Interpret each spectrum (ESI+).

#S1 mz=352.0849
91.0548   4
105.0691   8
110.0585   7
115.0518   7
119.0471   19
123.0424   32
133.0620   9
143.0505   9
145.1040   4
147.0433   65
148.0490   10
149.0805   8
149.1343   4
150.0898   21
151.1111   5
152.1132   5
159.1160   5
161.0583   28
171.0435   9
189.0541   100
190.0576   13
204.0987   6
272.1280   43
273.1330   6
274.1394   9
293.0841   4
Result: C16H18NO6S+; most likely C16H17NO6S as [M+H]+. No structure assigned. Retention 4.2 min.
Fragment ions: 91.0548: C7H7+; 105.0691: C8H9+; 110.0585: C6H8NO+; 115.0518: C9H7+; 119.0471: C8H7O+; 123.0424: C7H7O2+; 143.0505: C7H11OS+; 147.0433: C9H7O2+; 149.0805: C6H13O4+; 150.0898: C9H12NO+; 151.1111: C10H15O+; 159.1160: C12H15+; 161.0583: C10H9O2+; 171.0435: C11H7O2+; 189.0541: C11H9O3+; 204.0987: C12H14NO2+; 272.1280: C16H18NO3+ (SO3 lost)

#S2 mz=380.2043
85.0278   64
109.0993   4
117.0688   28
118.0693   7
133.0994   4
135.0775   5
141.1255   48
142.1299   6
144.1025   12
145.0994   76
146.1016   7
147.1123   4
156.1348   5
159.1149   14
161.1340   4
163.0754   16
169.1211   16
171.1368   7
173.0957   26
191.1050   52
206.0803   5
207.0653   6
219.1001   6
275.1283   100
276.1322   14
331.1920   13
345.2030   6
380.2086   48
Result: C20H30NO6+; most likely C20H29NO6 as [M+H]+. No structure assigned. Retention 3.5 min.
Fragment ions: 85.0278: C4H5O2+; 109.0993: C8H13+; 117.0688: C9H9+; 133.0994: C10H13+; 141.1255: C9H17O+; 145.0994: C11H13+; 159.1149: C12H15+; 169.1211: C10H17O2+; 171.1368: C10H19O2+; 173.0957: C12H13O+; 191.1050: C12H15O2+; 206.0803: C11H12NO3+; 219.1001: C13H15O3+
Ranked candidates for C20H29NO6 [M+H]+: CC(Cc1ccc(C(C)C(=O)O)cc1)C(=O)OC(CC(=O)[O-])C[N+](C)(C)C (in silico) (0.12); CC(Cc1ccc(C(C)C(=O)OC(CC(=O)[O-])C[N+](C)(C)C)cc1)C(=O)O (in silico) (0.06); not listed (0.82)

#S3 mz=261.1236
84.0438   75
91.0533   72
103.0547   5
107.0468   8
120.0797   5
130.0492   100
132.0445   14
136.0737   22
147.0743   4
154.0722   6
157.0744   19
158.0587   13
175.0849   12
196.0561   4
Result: Tentative composition C14H17N2O3+. This spectrum alone may not be enough to confirm it. Retention 1.4 min.
Fragment ions: 84.0438: C4H6NO+; 91.0533: C7H7+; 103.0547: C8H7+; 107.0468: C7H7O+; 120.0797: C8H10N+; 130.0492: C5H8NO3+; 132.0445: C8H6NO+; 136.0737: C8H10NO+; 147.0743: C5H11N2O3+; 157.0744: C10H9N2+; 158.0587: C10H8NO+; 175.0849: C10H11N2O+ (C4H6O2 lost)

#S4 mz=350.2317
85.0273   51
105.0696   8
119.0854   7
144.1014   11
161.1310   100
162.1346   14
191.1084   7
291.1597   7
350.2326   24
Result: C20H32NO4+; most likely C20H31NO4 as [M+H]+. No structure assigned. Retention 4.7 min.
Fragment ions: 85.0273: C4H5O2+; 105.0696: C8H9+; 119.0854: C9H11+; 144.1014: C7H14NO2+; 161.1310: C12H17+; 350.2326: C20H32NO4+ (precursor)
Ranked candidates for C20H31NO4 [M+H]+: CC(C)Cc1ccc(C(C)C(=O)OC(CC(=O)[O-])C[N+](C)(C)C)cc1 (in silico) (0.15); not listed (0.85)

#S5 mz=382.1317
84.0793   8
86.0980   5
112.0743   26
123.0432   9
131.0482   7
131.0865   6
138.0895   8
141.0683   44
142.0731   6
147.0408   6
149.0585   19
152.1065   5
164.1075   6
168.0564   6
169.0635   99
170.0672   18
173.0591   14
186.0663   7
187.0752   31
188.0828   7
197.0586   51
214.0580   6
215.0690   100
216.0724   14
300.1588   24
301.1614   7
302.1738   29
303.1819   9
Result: Mass differences fit SO3 to 302.1738. By mass alone: 141.0683 C11H9+, 84.0793 C5H10N+. Ranked ion formulas (unconfirmed): C18H24NO6S+ 0.30. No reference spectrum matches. Retention 4.4 min.

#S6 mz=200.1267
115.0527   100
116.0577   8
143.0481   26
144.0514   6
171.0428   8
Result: Tentative composition C10H18NO3+. Retention 4.1 min.
Fragment ions: 115.0527: C9H7+ (CH11NO3 lost)

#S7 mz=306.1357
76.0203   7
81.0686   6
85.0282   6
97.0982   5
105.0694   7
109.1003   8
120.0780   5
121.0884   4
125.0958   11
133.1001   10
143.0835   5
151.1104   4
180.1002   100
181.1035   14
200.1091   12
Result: C13H24NO5S+; most likely C13H23NO5S as [M+H]+. No structure assigned. This scan alone may not settle the call. Retention 4.2 min.
Fragment ions: 76.0203: C2H6NS+; 81.0686: C6H9+; 85.0282: C4H5O2+; 105.0694: C8H9+; 109.1003: C8H13+; 125.0958: C8H13O+; 133.1001: C10H13+; 143.0835: C11H11+; 151.1104: C10H15O+; 180.1002: C10H14NO2+; 200.1091: C10H18NOS+

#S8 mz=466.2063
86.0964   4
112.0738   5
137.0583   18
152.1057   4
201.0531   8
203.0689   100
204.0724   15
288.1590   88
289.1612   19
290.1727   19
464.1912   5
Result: C23H32NO9+; most likely C23H31NO9 as [M+H]+. No structure assigned. This scan alone may not settle the call. Retention 3.9 min.
Fragment ions: 86.0964: C5H12N+; 112.0738: C6H10NO+; 137.0583: C8H9O2+; 152.1057: C9H14NO+; 201.0531: C12H9O3+; 203.0689: C12H11O3+; 288.1590: C17H22NO3+; 290.1727: C17H24NO3+
Ranked candidates for C23H31NO9 [M+H]+: COc1cc(CCC=CC(=O)N2CCCCC2)ccc1OC1OC(C(=O)O)C(O)C(O)C1O (in silico) (0.17); not listed (0.83)

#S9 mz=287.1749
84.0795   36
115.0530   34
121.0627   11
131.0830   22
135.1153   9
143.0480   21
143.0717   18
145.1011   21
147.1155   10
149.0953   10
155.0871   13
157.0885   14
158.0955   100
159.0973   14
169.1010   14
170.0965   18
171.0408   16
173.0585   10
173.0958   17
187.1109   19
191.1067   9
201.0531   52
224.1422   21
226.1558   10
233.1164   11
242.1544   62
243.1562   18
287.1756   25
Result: C17H23N2O2+; most likely C17H22N2O2 as [M+H]+. No structure assigned. Retention 4.2 min.
Fragment ions: 84.0795: C5H10N+; 115.0530: C9H7+; 121.0627: C8H9O+; 131.0830: C10H11+; 135.1153: C10H15+; 143.0480: C10H7O+; 145.1011: C11H13+; 147.1155: C11H15+; 149.0953: C10H13O+; 158.0955: C11H12N+; 169.1010: C13H13+; 173.0585: C11H9O2+; 173.0958: C12H13O+; 187.1109: C13H15O+; 224.1422: C16H18N+ (CH5NO2 lost); 226.1558: C16H20N+ (CH3NO2 lost); 287.1756: C17H23N2O2+ (precursor)

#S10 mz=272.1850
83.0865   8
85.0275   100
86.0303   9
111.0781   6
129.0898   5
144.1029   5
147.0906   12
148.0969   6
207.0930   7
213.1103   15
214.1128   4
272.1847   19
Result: Ion formula C14H26NO4+; adduct and structure open. This scan alone may not settle the call. Retention 2.9 min.
Fragment ions: 85.0275: C4H5O2+; 111.0781: C7H11O+; 129.0898: C7H13O2+; 148.0969: C6H14NO3+; 213.1103: C11H17O4+ (C3H9N lost); 272.1847: C14H26NO4+ (precursor)

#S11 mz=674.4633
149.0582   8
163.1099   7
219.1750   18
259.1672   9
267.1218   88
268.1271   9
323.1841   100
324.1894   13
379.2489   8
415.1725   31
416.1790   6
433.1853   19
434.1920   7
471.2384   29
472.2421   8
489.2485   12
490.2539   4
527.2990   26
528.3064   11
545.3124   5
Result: Likely CC(C)(C)c1cc(CCC(=O)OCC(CO)(CO)COC(=O)CCc2cc(C(C)(C)C)c(O)c(C(C)(C)C)c2)cc(C(C)(C)C)c1O (C39H60O8, [M+NH4]+). Class: Benzene and substituted derivatives. Retention 8.0 min.
Fragment ions: 149.0582: C9H9O2+; 163.1099: C11H15O+; 259.1672: C17H23O2+; 267.1218: C14H19O5+; 323.1841: C18H27O5+; 433.1853: C23H29O8+
Ranked candidates for C39H60O8 [M+NH4]+: CC(C)(C)c1cc(CCC(=O)OCC(CO)(CO)COC(=O)CCc2cc(C(C)(C)C)c(O)c(C(C)(C)C)c2)cc(C(C)(C)C)c1O (0.75); not listed (0.25)

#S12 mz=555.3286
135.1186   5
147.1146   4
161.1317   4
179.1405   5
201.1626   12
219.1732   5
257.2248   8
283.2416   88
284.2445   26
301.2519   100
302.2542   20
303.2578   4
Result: C28H47N2O9+; most likely C28H43NO9 as [M+NH4]+. No structure assigned. Retention 5.5 min.
Fragment ions: 147.1146: C11H15+; 161.1317: C12H17+; 179.1405: C12H19O+; 201.1626: C15H21+; 219.1732: C15H23O+; 257.2248: C19H29+; 283.2416: C21H31+; 301.2519: C21H33O+
Ranked candidates for C28H43NO9 [M+NH4]+: CC(=O)C1CCC2C3CCC4CC(OC(=O)NC5OC(C(=O)O)C(O)C(O)C5O)CCC4(C)C3CCC12C (in silico) (0.13); not listed (0.87)

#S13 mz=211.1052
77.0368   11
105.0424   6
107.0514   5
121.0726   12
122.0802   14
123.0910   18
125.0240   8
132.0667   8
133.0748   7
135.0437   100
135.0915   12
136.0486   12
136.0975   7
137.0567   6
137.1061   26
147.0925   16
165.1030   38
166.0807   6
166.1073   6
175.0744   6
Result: By mass alone: 137.1061 C8H13N2+, 123.0910 C7H11N2+, 122.0802 C4H12NO3+. No formula scored well. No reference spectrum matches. Retention 2.3 min.

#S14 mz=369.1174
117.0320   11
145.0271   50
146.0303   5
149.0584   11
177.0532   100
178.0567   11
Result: Tentatively 3-O-Feruloylquinic acid, COc1cc(C=CC(=O)OC2CC(O)(C(=O)O)CC(O)C2O)ccc1O (C17H20O9, [M+H]+). Class: Organooxygen compounds. Retention 2.8 min.
Fragment ions: 117.0320: C8H5O+; 145.0271: C9H5O2+; 149.0584: C9H9O2+; 177.0532: C10H9O3+
Ranked candidates for C17H20O9 [M+H]+: 3-O-Feruloylquinic acid, COc1cc(C=CC(=O)OC2CC(O)(C(=O)O)CC(O)C2O)ccc1O (0.69); COc1ccc(C=CC(=O)OC2CC(O)(C(=O)O)CC(O)C2O)cc1O (0.08); 4-Feruloylquinic acid, COc1cc(C=CC(=O)OC2C(O)CC(O)(C(=O)O)CC2O)ccc1O (0.04); not listed (0.19)

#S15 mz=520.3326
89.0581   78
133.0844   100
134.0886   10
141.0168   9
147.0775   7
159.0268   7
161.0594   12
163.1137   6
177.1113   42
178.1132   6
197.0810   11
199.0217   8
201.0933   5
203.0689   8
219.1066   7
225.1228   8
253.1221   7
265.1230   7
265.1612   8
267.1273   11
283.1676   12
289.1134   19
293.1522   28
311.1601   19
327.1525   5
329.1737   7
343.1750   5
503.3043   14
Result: Likely undecaethylene glycol, OCCOCCOCCOCCOCCOCCOCCOCCOCCOCCOCCO (C22H46O12, [M+NH4]+). Retention 3.2 min.
Fragment ions: 89.0581: C4H9O2+ from *CCOCCO; 133.0844: C6H13O3+ from *CCOCCOCCO; 141.0168: C6H5O4+; 159.0268: C6H7O5+; 161.0594: C10H9O2+; 177.1113: C8H17O4+ from *CCOCCOCCOCCO; 199.0217: C8H7O6+; 203.0689: C12H11O3+; 253.1221: C17H17O2+; 265.1612: C12H25O6+ from *CCOCCOCCOCCOCCOCCO; 283.1676: C19H23O2+; 503.3043: C22H47O12+ (NH3 lost)
Ranked candidates for C22H46O12 [M+NH4]+: undecaethylene glycol, OCCOCCOCCOCCOCCOCCOCCOCCOCCOCCOCCO (0.79); not listed (0.21)

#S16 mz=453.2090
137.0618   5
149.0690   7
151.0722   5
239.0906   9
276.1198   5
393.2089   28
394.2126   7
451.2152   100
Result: Tentative composition C18H38KO10+. Another ion of the same compound would help confirm this. Much of the strong signal is not assigned to this ion. Retention 3.0 min.

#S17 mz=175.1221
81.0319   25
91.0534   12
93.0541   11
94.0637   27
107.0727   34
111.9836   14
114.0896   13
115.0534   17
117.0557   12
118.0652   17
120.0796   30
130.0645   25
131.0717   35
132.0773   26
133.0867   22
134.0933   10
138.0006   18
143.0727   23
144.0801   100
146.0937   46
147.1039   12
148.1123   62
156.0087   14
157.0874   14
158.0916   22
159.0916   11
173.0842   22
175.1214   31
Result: C11H15N2+; most likely C11H14N2 as [M+H]+. No structure assigned. Retention 0.8 min.
Fragment ions: 91.0534: C7H7+ (C4H8N2 lost); 94.0637: C6H8N+ (C5H7N lost); 115.0534: C9H7+ (C2H8N2 lost); 118.0652: C8H8N+ (C3H7N lost); 120.0796: C8H10N+ (C3H5N lost); 130.0645: C9H8N+ (C2H7N lost); 144.0801: C10H10N+ (CH5N lost); 159.0916: C10H11N2+ (CH4 lost); 175.1214: C11H15N2+ (precursor)

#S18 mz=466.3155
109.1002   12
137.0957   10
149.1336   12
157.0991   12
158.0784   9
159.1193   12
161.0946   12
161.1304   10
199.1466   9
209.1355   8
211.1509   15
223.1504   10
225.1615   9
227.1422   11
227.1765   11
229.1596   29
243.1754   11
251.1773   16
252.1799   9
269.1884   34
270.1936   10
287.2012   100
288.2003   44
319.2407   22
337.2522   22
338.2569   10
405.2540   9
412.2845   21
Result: Ion formula C26H44NO6+; adduct and structure open. This scan alone may not settle the call. Retention 4.2 min.

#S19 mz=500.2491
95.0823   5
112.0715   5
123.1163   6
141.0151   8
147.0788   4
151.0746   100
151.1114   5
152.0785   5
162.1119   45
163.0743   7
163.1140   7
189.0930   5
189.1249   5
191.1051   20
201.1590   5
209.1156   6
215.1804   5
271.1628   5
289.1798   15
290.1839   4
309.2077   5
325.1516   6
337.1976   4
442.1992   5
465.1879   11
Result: Ion formula C24H38NO10+; adduct and structure open. This scan alone may not settle the call. Retention 4.5 min.
Fragment ions: 123.1163: C9H15+; 147.0788: C10H11O+; 151.0746: C9H11O2+; 151.1114: C10H15O+; 162.1119: C7H16NO3+; 163.0743: C10H11O2+; 189.1249: C13H17O+; 191.1051: C12H15O2+; 209.1156: C12H17O3+; 337.1976: C19H29O5+

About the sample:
Species: Homo sapiens
Instrument: maXis
This injection: treatment: storage in freezer for 3 months; material: urine
Study: Urine Storage Study 5.16.22
